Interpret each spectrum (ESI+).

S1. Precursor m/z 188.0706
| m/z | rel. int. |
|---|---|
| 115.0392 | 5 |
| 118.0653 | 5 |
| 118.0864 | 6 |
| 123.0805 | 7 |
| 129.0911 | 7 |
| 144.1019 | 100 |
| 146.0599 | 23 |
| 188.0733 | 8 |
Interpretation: Tentative composition C11H10NO2+. Some main peaks are unassigned, so the spectrum may be mixed. RT = 91 s

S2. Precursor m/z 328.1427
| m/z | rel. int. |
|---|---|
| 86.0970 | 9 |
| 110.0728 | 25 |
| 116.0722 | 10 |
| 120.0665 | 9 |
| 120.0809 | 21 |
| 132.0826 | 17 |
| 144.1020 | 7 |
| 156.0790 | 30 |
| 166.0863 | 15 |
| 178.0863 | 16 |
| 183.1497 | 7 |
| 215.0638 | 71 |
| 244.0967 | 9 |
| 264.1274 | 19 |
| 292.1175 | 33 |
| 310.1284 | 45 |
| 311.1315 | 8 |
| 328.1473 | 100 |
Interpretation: Losses from the precursor: CH2O2 + H2O to 264.1274. Low-mass fragments fit 120.0809 C8H10N+, 120.0665 C4H10NO3+, 86.0970 C5H12N+. Commonly read as 120.0809 (phenylalanine immonium), though other structures fit. RT = 39 s

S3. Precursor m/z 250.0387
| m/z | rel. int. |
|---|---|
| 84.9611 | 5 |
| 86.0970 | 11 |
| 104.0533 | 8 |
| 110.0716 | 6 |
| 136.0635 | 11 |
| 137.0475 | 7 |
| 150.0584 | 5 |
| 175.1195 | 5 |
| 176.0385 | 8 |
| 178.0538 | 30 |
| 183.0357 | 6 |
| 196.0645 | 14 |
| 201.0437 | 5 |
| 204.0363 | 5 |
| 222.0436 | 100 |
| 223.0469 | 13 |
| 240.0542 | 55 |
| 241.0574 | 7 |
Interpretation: Likely calcium adduct ion: CaC10H12NO4+. Estimated probability 0.76. RT = 37 s

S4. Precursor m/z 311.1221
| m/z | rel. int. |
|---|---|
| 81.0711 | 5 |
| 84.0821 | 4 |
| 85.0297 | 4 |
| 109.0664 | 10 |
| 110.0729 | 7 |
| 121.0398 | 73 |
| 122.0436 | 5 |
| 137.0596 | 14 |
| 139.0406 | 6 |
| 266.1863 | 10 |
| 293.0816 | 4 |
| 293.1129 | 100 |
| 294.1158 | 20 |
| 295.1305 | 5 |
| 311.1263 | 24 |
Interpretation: Losses from the precursor: H2O to 293.1129. Ranked ion formulas (unconfirmed): C14H19N2O6+ 0.67. The first would be C14H18N2O6 as [M+H]+. Assuming C14H19N2O6+: peaks explained: 293.1129 C14H17N2O5+, 137.0596 C8H9O2+, 121.0398 C6H5N2O+. RT = 88 s

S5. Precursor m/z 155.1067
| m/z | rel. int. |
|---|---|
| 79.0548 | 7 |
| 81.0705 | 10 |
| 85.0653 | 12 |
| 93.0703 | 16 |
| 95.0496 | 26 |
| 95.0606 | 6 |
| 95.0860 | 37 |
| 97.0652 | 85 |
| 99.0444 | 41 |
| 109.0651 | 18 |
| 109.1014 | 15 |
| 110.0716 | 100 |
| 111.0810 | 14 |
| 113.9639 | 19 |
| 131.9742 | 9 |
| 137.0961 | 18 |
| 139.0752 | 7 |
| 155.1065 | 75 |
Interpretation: Ion C9H15O2+, likely [M+H]+ of C9H14O2; structure open. Estimated probability 0.82. RT = 91 s.
Peak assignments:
- 155.1065: precursor
- 139.0752: C8H11O2+ (loss of CH4)
- 137.0961: C9H13O+ (loss of H2O)
- 111.0810: C7H11O+ (loss of C2H4O)
- 109.1014: C8H13+ (loss of CH2O2)
- 109.0651: C7H9O+ (loss of C2H6O)
- 99.0444: C5H7O2+ (loss of C4H8)
- 97.0652: C6H9O+ (loss of C3H6O)
- 95.0860: C7H11+ (loss of C2H4O2)
- 95.0496: C6H7O+ (loss of C3H8O)
- 93.0703: C7H9+ (loss of C2H6O2)
- 85.0653: C5H9O+ (loss of C4H6O)
- 81.0705: C6H9+ (loss of C3H6O2)
- 79.0548: C6H7+ (loss of C3H8O2)

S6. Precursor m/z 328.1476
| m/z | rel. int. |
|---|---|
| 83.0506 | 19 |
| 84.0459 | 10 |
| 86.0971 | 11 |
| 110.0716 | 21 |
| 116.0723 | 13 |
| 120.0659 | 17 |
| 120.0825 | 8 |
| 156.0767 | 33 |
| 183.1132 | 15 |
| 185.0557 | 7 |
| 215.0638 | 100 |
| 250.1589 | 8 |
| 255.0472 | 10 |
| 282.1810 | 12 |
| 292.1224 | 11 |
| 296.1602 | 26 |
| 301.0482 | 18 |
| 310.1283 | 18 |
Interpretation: Low-mass fragments fit 156.0767 C6H10N3O2+, 120.0659 C4H10NO3+, 86.0971 C5H12N+. RT = 45 s

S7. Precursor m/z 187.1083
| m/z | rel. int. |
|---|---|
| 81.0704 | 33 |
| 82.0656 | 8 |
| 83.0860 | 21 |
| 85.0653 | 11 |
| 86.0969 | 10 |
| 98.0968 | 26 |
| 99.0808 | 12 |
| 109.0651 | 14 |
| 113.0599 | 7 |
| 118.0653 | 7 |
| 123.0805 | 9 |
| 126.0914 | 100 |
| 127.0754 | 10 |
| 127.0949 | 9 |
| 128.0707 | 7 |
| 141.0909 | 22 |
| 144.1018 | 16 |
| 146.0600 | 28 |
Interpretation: Ion C8H15N2O3+, likely [M+H]+ of C8H14N2O3; structure open. Estimated probability 0.79. RT = 55 s.
Peak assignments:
- 144.1018: C7H14NO2+ (loss of HNCO)
- 128.0707: C6H10NO2+ (loss of C2H5NO)
- 127.0754: C7H11O2+ (loss of CH4N2O)
- 126.0914: C7H12NO+ (loss of CH3NO2)
- 113.0599: C6H9O2+ (loss of C2H6N2O)
- 109.0651: C7H9O+ (loss of CH6N2O2)
- 99.0808: C6H11O+ (loss of C2H4N2O2)
- 98.0968: C6H12N+ (loss of C2H3NO3)
- 86.0969: C5H12N+ (loss of C3H3NO3)
- 85.0653: C5H9O+ (loss of C3H6N2O2)
- 83.0860: C6H11+ (loss of C2H4N2O3)
- 82.0656: C5H8N+ (loss of C3H7NO3)
- 81.0704: C6H9+ (loss of C2H6N2O3)

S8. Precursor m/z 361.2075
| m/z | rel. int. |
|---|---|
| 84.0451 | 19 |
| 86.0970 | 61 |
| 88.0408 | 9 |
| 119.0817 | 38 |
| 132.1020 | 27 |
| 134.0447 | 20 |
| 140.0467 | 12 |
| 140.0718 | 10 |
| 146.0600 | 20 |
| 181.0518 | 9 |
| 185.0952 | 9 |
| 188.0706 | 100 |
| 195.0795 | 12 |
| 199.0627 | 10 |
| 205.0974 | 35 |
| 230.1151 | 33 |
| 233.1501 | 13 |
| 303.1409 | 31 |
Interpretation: Low-mass fragments fit 86.0970 C5H12N+, 84.0451 C4H6NO+. Commonly read as 86.0970 (leucine or isoleucine immonium), 84.0451 (glutamate or glutamine fragment), though other structures fit. RT = 63 s

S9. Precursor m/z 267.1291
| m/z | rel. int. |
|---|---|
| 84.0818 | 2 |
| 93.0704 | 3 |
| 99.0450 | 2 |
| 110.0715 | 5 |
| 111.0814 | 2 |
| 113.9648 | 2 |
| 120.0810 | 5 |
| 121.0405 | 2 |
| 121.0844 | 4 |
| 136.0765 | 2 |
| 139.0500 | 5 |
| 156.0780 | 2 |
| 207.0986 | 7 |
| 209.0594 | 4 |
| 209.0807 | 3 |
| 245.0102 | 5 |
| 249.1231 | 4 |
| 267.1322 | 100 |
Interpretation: Low-mass fragments fit 136.0765 C8H10NO+, 120.0810 C8H10N+, 84.0818 C5H10N+. Commonly read as 136.0765 (tyrosine immonium), 120.0810 (phenylalanine immonium), 84.0818 (lysine or pipecolate immonium), though other structures fit. RT = 86 s

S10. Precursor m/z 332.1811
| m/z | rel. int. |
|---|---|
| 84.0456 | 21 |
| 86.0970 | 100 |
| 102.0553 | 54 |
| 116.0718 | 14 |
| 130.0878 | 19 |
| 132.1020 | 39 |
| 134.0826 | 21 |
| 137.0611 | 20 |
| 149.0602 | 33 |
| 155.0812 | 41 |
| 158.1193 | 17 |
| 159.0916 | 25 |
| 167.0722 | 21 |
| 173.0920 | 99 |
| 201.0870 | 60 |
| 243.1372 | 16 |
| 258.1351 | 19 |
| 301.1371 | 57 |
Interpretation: Tentative composition C14H26N3O6+. Estimated probability 0.56. RT = 73 s.
Peak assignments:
- 258.1351: C12H20NO5+ (loss of C2H6N2O)
- 243.1372: C14H17N3O+•
- 201.0870: C8H13N2O4+ (loss of C6H13NO2)
- 173.0920: C7H13N2O3+ (loss of C7H13NO3)
- 167.0722: C12H9N+•
- 159.0916: C10H11N2+ (loss of C4H15NO6)
- 155.0812: C7H11N2O2+ (loss of C7H15NO4)
- 149.0602: C9H9O2+ (loss of C5H17N3O4)
- 132.1020: C6H14NO2+
- 102.0553: C4H8NO2+
- 86.0970: C5H12N+

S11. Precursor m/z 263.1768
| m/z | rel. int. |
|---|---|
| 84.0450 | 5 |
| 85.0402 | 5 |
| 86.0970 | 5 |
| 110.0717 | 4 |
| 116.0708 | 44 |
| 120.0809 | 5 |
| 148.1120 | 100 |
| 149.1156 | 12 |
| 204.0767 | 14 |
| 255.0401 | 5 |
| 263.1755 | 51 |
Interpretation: Low-mass fragments fit 148.1120 C10H14N+, 120.0809 C8H10N+, 116.0708 C5H10NO2+. RT = 39 s

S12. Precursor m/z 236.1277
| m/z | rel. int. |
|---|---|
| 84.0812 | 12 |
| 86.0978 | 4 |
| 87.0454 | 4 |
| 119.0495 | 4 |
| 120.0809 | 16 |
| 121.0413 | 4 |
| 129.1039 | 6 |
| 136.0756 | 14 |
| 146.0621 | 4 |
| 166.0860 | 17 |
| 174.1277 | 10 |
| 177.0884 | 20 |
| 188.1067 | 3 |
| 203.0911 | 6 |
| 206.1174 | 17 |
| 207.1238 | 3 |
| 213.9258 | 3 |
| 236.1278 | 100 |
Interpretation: Ion C13H18NO3+, likely [M+H]+ of C13H17NO3; structure open. Estimated probability 0.91. RT = 70 s.
Peak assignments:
- 236.1278: precursor
- 206.1174: C12H16NO2+ (loss of CH2O)
- 188.1067: C12H14NO+ (loss of CH4O2)
- 174.1277: C12H16N+ (loss of CH2O3)
- 166.0860: C9H12NO2+ (loss of C4H6O)
- 136.0756: C8H10NO+ (loss of C5H8O2)
- 120.0809: C8H10N+ (loss of C5H8O3)
- 119.0495: C8H7O+ (loss of C5H11NO2)
- 84.0812: C5H10N+ (loss of C8H8O3)

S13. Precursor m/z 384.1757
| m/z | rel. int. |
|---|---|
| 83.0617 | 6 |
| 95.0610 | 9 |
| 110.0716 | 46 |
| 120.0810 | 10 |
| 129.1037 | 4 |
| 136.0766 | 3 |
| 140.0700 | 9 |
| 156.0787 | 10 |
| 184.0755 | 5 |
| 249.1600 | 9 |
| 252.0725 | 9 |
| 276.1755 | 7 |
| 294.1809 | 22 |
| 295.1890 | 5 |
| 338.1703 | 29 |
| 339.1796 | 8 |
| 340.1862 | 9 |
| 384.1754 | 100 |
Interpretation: Losses from the precursor: CO2 to 340.1862, CH2O2 to 338.1703. Ranked ion formulas (unconfirmed): C17H26N3O7+ 0.63. The first would be C17H25N3O7 as [M+H]+. Assuming C17H26N3O7+: fragment formulas: 340.1862 C16H26N3O5+, 338.1703 C16H24N3O5+, 294.1809 C15H24N3O3+, 249.1600 C14H21N2O2+, 184.0755 C12H10NO+, 140.0700 C7H10NO2+, 136.0766 C8H10NO+, 120.0810 C8H10N+, 110.0716 C5H8N3+, 95.0610 C5H7N2+. RT = 53 s

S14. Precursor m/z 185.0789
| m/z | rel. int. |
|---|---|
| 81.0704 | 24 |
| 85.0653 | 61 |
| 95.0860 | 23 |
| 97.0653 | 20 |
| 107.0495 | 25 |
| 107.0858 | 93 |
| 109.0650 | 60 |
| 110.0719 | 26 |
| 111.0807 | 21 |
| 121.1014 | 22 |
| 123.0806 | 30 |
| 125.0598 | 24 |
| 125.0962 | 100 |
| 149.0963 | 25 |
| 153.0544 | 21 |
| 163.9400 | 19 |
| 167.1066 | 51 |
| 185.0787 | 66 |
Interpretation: Low-mass fragments fit 85.0653 C5H9O+. RT = 83 s

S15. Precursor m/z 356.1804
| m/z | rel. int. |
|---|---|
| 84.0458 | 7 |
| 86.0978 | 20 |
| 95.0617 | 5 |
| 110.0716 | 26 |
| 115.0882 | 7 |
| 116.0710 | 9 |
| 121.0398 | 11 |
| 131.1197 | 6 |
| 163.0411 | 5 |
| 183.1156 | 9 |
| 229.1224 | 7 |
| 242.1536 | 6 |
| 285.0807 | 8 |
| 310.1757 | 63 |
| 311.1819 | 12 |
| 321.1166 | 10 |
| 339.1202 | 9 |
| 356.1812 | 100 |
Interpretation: Ion C16H26N3O6+, likely [M+H]+ of C16H25N3O6; structure open. Estimated probability 0.80. RT = 58 s.
Peak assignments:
- 356.1812: precursor
- 310.1757: C15H24N3O4+ (loss of CH2O2)
- 229.1224: C15H17O2+ (loss of CH9N3O4)
- 121.0398: C6H5N2O+
- 116.0710: C5H10NO2+
- 110.0716: C5H8N3+

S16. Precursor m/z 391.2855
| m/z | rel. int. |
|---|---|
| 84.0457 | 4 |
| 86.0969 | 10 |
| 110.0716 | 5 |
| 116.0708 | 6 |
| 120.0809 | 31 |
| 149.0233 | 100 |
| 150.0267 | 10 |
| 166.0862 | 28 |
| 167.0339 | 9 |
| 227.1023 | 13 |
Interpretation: Low-mass fragments fit 120.0809 C8H10N+, 116.0708 C5H10NO2+, 86.0969 C5H12N+. Commonly read as 120.0809 (phenylalanine immonium), though other structures fit. RT = 36 s

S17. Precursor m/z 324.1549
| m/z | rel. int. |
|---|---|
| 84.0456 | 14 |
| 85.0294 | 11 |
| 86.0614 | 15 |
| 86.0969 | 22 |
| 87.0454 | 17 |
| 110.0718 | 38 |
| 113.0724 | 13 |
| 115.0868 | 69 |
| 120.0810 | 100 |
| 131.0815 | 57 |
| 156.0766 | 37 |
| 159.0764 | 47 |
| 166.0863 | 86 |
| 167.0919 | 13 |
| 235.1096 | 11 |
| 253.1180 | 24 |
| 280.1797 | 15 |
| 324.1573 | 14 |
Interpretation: [M+H]+ of C15H21N3O5; probably Ala-Ser-Phe, CC(N)C(=O)NC(CO)C(=O)NC(Cc1ccccc1)C(=O)O or a near isomer. Likely class: Polypeptides. Estimated probability 0.72. RT = 84 s.
Peak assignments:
- 324.1573: precursor
- 253.1180: C12H17N2O4+ (loss of C3H5NO)
- 235.1096: C15H13N3+•
- 166.0863: C9H12NO2+ (loss of C6H10N2O3)
- 159.0764: C6H11N2O3+ (loss of C9H11NO2)
- 156.0766: C6H10N3O2+ (loss of C9H12O3)
- 131.0815: C5H11N2O2+ (loss of C10H11NO3)
- 120.0810: C8H10N+
- 115.0868: C5H11N2O+
- 110.0718: C5H8N3+
- 86.0969: C5H12N+
Chance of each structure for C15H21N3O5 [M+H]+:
- Ala-Ser-Phe, CC(N)C(=O)NC(CO)C(=O)NC(Cc1ccccc1)C(=O)O (0.72)
- something else (0.28)

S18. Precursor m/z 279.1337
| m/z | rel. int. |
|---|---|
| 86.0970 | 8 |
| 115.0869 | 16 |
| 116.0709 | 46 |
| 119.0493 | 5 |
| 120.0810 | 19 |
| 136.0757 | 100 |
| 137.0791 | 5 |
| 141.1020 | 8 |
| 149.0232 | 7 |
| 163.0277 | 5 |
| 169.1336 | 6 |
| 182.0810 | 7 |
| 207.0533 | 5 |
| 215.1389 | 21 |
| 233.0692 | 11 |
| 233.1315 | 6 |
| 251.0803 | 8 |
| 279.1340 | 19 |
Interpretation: [M+H]+ of C14H18N2O4; a weak lead is tyrosyl-proline, NC(Cc1ccc(O)cc1)C(=O)N1CCCC1C(=O)O or something close to it. Likely class: Carboxylic acids and derivatives. Estimated probability 0.60. RT = 39 s.
Peak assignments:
- 279.1340: precursor
- 233.0692: C12H11NO4+•
- 182.0810: C9H12NO3+ (loss of C5H7NO)
- 149.0232: C8H5O3+ (loss of C6H14N2O)
- 141.1020: C7H13N2O+ (loss of C7H6O3)
- 136.0757: C8H10NO+ (loss of C6H9NO3)
- 120.0810: C8H10N+ (loss of C6H9NO4)
- 119.0493: C8H7O+ (loss of C6H12N2O3)
- 116.0709: C5H10NO2+ (loss of C9H9NO2)
- 115.0869: C5H11N2O+ (loss of C9H8O3)
- 86.0970: C5H12N+ (loss of C9H7NO4)
Chance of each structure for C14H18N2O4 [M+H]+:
- tyrosyl-proline, NC(Cc1ccc(O)cc1)C(=O)N1CCCC1C(=O)O (0.27)
- NC(Cc1ccc(O)cc1)C(=O)OC(=O)C1CCCN1 (0.06)
- prolyltyrosine, O=C(O)C(Cc1ccc(O)cc1)NC(=O)C1CCCN1 (0.03)
- something else (0.64)

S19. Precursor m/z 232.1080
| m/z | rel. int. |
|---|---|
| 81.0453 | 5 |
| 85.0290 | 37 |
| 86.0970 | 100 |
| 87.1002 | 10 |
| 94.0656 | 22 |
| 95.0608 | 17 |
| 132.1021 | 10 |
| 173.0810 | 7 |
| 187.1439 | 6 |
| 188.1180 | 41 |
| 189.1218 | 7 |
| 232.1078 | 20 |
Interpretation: Tentative composition C12H14N3O2+. This spectrum alone may not be enough to confirm it. RT = 45 s

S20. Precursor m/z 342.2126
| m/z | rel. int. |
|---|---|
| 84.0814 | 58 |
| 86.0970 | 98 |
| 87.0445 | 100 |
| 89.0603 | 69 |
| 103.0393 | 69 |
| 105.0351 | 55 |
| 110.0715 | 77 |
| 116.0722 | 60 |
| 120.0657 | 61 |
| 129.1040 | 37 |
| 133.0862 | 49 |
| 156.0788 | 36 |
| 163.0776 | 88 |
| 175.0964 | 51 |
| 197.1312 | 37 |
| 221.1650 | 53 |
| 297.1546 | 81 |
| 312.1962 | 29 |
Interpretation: Tentative composition C14H32NO8+. This scan alone may not settle the call. Estimated probability 0.88. RT = 89 s.
Peak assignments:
- 297.1546: C12H25O8+ (loss of C2H7N)
- 175.0964: C8H15O4+ (loss of C6H17NO4)
- 133.0862: C6H13O3+
- 103.0393: C4H7O3+
- 89.0603: C4H9O2+
- 87.0445: C4H7O2+

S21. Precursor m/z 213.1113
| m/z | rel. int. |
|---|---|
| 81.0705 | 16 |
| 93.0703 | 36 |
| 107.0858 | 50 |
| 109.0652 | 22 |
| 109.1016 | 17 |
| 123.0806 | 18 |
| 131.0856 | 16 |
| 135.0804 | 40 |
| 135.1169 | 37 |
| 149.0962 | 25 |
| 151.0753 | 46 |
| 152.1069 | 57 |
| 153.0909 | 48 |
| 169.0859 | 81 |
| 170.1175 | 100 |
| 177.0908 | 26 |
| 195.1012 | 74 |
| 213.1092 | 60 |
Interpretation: Losses from the precursor: H2O to 195.1012, 2 H2O to 177.0908, C2H4O2 to 153.0909, CH2O2 + H2O to 149.0962. Low-mass fragments fit 135.1169 C10H15+, 123.0806 C8H11O+, 109.1016 C8H13+, 109.0652 C7H9O+, 107.0858 C8H11+, 93.0703 C7H9+, 81.0705 C6H9+. RT = 84 s

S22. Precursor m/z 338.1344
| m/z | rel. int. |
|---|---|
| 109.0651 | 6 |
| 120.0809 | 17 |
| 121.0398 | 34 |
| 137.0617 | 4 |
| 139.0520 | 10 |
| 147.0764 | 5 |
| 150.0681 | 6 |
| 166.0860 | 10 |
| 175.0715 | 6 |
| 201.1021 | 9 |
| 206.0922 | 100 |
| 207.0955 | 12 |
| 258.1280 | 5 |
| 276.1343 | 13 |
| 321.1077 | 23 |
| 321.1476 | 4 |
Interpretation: Losses from the precursor: NH3 to 321.1077, C5H8O4 to 206.0922. Ranked ion formulas (unconfirmed): C15H20N3O6+ 0.83. Assuming C15H20N3O6+: assigned ions: 321.1077 C15H17N2O6+, 276.1343 C14H18N3O3+, 206.0922 C10H12N3O2+, 201.1021 C12H13N2O+, 175.0715 C6H11N2O4+, 166.0860 C9H12NO2+, 147.0764 C5H11N2O3+, 121.0398 C6H5N2O+, 120.0809 C8H10N+, 109.0651 C7H9O+. RT = 55 s

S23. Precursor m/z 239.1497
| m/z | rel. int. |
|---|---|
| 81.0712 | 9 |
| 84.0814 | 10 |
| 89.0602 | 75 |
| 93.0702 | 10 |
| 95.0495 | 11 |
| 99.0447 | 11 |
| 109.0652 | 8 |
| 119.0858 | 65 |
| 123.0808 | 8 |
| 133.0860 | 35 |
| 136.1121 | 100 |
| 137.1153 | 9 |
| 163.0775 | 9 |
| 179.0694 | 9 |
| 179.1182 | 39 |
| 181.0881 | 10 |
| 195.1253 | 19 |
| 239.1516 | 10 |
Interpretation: Low-mass fragments fit 136.1121 C9H14N+, 89.0602 C4H9O2+, 84.0814 C5H10N+. Commonly read as 89.0602 (polyethylene glycol unit), though other structures fit. RT = 73 s

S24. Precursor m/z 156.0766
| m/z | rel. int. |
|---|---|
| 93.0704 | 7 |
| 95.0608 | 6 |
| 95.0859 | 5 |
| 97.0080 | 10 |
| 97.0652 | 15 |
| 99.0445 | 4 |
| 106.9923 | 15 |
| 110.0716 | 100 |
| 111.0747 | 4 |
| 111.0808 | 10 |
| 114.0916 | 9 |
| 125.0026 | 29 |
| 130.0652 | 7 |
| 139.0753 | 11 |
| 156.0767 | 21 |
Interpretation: [M+H]+ of C6H9N3O2; best candidate, uncertain: histidine, NC(Cc1c[nH]cn1)C(=O)O. This spectrum alone may not be enough to confirm it. Estimated probability 0.55. RT = 65 s.
Peak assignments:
- 156.0767: precursor
- 110.0716: C5H8N3+ (loss of CH2O2)
- 99.0445: C5H7O2+ (loss of CH3N3)
- 95.0608: C5H7N2+ (loss of CH3NO2)
Chance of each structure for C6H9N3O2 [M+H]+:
- histidine, NC(Cc1c[nH]cn1)C(=O)O (0.55)
- something else (0.45)

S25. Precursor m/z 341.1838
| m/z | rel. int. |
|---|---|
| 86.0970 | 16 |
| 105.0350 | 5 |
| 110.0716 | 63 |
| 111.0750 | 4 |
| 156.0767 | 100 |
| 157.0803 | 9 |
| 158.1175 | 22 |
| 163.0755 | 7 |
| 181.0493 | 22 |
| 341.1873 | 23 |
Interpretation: Low-mass fragments fit 86.0970 C5H12N+. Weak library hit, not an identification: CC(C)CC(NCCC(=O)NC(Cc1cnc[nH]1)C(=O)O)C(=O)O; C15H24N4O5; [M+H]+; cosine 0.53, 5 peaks. RT = 71 s

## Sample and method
Organism or sample type: Homo sapiens
Acquired on: Q Exactive
Preparation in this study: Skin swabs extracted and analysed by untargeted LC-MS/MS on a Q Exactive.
Material: skin swab
Title: MS Person Group 2
Accession: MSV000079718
